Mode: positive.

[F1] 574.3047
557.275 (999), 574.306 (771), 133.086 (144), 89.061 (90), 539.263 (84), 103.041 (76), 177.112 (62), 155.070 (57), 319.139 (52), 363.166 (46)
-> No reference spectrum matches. Formula: undetermined. Small ions: 89.061 C4H9O2+. Retention 143 s.

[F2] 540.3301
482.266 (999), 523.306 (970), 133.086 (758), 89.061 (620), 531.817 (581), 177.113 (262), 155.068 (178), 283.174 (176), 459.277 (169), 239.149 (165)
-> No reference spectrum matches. Formula: undetermined. Mass differences fit NH3 to 523.306. Small ions: 89.061 C4H9O2+. Retention 144 s.

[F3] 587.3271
587.328 (999, precursor), 133.086 (194, C6H13O3+), 89.061 (131, C4H9O2+), 155.070 (87, C8H11O3+), 177.112 (80, C8H17O4+), 305.155 (69, C21H21O2+), 578.824 (63), 437.234 (61), 543.304 (51, C24H47O13+), 481.264 (50, C22H41O11+)
-> Tentative composition C26H51O14+. (p = 0.73). Retention 145 s.

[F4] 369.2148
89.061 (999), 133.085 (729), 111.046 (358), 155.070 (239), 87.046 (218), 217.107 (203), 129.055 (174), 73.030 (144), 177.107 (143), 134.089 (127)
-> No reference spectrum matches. Formula: undetermined. Small ions: 89.061 C4H9O2+, 87.046 C4H7O2+. Retention 147 s.

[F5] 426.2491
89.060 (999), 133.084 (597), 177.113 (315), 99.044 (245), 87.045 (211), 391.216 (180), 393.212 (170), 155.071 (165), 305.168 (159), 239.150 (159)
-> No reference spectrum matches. Formula: undetermined. Mass differences fit H2O + NH3 to 391.216. Small ions: 89.060 C4H9O2+, 87.045 C4H7O2+. Retention 148 s.

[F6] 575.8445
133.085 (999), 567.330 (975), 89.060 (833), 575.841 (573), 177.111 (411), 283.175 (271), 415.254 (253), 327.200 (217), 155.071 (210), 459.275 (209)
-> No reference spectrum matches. Formula: undetermined. Small ions: 89.060 C4H9O2+. Retention 148 s.

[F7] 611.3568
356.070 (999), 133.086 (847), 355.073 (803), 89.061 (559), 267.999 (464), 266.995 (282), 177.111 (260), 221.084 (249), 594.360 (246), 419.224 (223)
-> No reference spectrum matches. Formula: undetermined. Small ions: 89.061 C4H9O2+. Retention 148 s.

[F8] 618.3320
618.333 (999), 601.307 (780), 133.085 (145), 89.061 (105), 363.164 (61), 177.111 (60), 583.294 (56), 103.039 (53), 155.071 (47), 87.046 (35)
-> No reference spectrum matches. Formula: undetermined. Mass differences fit NH3 to 601.307. Small ions: 103.039 C4H7O3+, 89.061 C4H9O2+. Retention 148 s.

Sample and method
Species: Homo sapiens
Acquired on: Q-Tof Premier
Study design: Serum metabolomics of human samples analysed by LC-MS on a Q-Tof Premier.
Material: serum
Method: Q-Tof Premier
Data set: serum metabolomics
Accession: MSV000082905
